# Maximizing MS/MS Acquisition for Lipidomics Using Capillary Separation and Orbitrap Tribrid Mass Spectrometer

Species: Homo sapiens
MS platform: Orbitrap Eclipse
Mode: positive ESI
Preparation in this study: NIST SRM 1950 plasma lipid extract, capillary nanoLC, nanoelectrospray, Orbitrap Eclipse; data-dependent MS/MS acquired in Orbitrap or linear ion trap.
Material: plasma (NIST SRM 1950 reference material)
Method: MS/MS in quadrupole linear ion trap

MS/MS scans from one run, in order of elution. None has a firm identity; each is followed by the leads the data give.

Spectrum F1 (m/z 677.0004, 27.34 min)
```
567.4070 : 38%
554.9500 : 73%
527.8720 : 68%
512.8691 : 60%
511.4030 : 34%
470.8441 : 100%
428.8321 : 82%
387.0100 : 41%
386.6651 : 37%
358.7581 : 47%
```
Likely inorganic or metal-containing ion. Confidence 0.65.

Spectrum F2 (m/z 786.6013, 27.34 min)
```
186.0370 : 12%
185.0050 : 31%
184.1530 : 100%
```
Best ion formula, uncertain: C44H85NO8P+. Some main peaks are unassigned, so the spectrum may be mixed.

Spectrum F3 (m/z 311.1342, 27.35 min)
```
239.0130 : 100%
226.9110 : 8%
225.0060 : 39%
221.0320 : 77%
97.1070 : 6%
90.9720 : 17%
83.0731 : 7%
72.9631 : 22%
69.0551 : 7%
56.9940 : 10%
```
Likely siloxane background ion. This scan alone may not settle the call. Confidence 0.93.

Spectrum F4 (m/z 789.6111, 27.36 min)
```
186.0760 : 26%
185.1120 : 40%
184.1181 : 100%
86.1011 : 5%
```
Best ion formula, uncertain: C43H86N2O8P+. Some main peaks are unassigned, so the spectrum may be mixed.

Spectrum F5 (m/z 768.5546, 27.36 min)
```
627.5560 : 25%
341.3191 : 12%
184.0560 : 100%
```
Best ion formula, uncertain: C43H79NO8P+.

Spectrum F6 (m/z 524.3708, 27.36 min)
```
506.3621 : 16%
184.0361 : 100% "C4H11NO5P+"
86.1100 : 5%
```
Best ion formula, uncertain: C26H55NO7P+. Confidence 0.78.

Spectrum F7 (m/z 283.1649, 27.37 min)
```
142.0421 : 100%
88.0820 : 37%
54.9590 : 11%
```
Best ion formula, uncertain: C14H23N2O4+. This scan alone may not settle the call.

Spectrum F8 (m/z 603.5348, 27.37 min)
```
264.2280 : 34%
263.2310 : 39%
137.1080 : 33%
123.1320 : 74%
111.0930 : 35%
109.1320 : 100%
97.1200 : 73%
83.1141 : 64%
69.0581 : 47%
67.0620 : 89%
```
Best ion formula, uncertain: C39H71O4+. This scan alone may not settle the call. Some main peaks are unassigned, so the spectrum may be mixed.

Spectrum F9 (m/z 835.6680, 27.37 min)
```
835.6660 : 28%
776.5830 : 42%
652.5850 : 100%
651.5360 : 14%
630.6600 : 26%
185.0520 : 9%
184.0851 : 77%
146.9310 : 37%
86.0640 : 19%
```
Best ion formula, uncertain: C47H93N2NaO6P+. This scan alone may not settle the call.

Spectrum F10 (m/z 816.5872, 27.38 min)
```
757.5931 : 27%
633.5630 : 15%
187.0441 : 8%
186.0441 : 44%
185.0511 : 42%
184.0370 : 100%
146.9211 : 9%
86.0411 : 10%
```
Best ion formula, uncertain: C46H84NNaO7P+. Likely class: Glycerophospholipids. This scan alone may not settle the call. Confidence 0.72.

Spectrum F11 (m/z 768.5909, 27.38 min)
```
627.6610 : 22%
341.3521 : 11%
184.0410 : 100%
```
Best ion formula, uncertain: C44H83NO7P+.

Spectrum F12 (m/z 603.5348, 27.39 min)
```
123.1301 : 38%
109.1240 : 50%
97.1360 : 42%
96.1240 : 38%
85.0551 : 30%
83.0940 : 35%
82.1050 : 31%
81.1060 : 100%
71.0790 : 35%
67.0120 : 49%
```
The ion is C39H71O4+. This scan alone may not settle the call. Some main peaks are unassigned, so the spectrum may be mixed.

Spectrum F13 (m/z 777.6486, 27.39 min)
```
720.7020 : 15%
638.7000 : 8%
596.5590 : 20% "C37H74NO4+"
386.1950 : 4%
186.0640 : 14%
184.9960 : 23% "C2H6N2O6P+"
184.0830 : 100% "C8H12N2O3+•"
146.9260 : 5%
86.0160 : 6%
```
Tentatively the lipid PC O-35:1 (C43H86NO7P, [M+NH4]+). This scan alone may not settle the call. Confidence 0.67.

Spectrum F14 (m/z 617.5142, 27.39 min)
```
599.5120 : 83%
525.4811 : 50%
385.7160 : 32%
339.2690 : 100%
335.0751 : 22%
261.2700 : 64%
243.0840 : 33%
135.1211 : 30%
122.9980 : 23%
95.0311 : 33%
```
The ion is C39H69O5+.

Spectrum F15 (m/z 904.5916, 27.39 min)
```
693.0991 : 13%
627.5270 : 100%
562.5590 : 30%
528.7970 : 11%
528.3150 : 10% "C27H46NO9+"
268.0021 : 12%
264.3110 : 22%
250.2140 : 12%
184.1800 : 25%
183.8260 : 10%
```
Likely the lipid PI 38:4 (C47H83O13P, [M+NH4]+). Confidence 0.74.

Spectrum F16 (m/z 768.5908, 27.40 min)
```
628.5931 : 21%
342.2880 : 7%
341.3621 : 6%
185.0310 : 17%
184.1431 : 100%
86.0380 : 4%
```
Best ion formula, uncertain: C44H83NO7P+. Some main peaks are unassigned, so the spectrum may be mixed.

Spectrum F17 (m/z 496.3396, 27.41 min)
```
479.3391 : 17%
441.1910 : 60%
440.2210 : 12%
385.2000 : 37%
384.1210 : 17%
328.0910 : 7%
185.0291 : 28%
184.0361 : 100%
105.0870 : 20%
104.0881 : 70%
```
Best ion formula, uncertain: C24H51NO7P+. Some main peaks are unassigned, so the spectrum may be mixed.

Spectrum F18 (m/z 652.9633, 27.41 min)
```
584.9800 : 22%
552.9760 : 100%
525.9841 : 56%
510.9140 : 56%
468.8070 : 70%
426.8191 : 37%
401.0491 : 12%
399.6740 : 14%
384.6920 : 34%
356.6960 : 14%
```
Likely inorganic or metal-containing ion. Confidence 0.65.

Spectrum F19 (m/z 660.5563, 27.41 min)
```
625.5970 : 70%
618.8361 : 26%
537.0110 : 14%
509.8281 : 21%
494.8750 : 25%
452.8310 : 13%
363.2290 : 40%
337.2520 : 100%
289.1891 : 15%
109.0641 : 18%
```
Best ion formula, uncertain: C41H74NO5+.

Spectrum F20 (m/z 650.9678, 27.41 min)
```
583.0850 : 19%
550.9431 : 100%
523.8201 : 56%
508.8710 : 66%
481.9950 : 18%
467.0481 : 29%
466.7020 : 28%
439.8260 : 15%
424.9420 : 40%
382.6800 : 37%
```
Likely inorganic or metal-containing ion. Confidence 0.65.

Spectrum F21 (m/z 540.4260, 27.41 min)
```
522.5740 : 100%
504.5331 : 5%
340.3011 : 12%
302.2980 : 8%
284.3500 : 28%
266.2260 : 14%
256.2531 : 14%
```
Best ion formula, uncertain: C31H58NO6+. This scan alone may not settle the call. Some main peaks are unassigned, so the spectrum may be mixed.

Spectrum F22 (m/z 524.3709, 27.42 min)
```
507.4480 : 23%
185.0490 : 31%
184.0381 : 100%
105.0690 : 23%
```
The ion is C26H55NO7P+. This scan alone may not settle the call.

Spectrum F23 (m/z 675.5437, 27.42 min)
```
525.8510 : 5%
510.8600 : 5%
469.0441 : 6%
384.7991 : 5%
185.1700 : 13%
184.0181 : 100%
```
Best ion formula, uncertain: C37H76N2O6P+.

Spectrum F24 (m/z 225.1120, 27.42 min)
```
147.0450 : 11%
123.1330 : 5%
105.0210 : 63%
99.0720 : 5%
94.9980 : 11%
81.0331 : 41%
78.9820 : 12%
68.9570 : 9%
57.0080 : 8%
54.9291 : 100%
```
The ion is C12H17O4+. This scan alone may not settle the call.

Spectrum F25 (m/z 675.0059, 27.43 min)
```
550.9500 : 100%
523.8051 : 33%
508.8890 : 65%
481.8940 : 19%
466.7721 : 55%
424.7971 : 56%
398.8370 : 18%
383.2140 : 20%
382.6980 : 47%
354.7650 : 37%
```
Likely inorganic or metal-containing ion. Confidence 0.65.

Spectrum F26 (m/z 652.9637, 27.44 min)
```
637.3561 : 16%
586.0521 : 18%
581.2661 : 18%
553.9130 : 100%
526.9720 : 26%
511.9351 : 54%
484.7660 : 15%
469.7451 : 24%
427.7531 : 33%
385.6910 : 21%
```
Likely inorganic or metal-containing ion. Confidence 0.65.

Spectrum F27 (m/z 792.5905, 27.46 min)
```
775.4490 : 32%
733.5530 : 7% "C44H78O6P+ (C2H5NO lost)"
651.5651 : 5%
315.3260 : 100% "C20H43O2+"
314.3120 : 57%
184.1451 : 56%
```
Likely the lipid PC 38:4 (C46H84NO8P, [M+H-H2O]+). Confidence 0.73.

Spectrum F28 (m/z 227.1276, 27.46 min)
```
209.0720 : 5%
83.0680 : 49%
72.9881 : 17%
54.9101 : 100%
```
The ion is C12H19O4+. This scan alone may not settle the call. Some main peaks are unassigned, so the spectrum may be mixed.

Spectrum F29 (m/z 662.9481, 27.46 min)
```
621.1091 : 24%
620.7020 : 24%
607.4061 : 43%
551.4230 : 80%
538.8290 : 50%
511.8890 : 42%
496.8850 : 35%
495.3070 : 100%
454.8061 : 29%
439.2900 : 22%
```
Likely inorganic or metal-containing ion. Confidence 0.65.

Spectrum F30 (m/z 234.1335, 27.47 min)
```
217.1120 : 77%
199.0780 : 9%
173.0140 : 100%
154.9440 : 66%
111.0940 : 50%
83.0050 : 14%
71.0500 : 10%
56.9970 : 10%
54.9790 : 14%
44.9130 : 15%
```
Formula: undetermined. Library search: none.
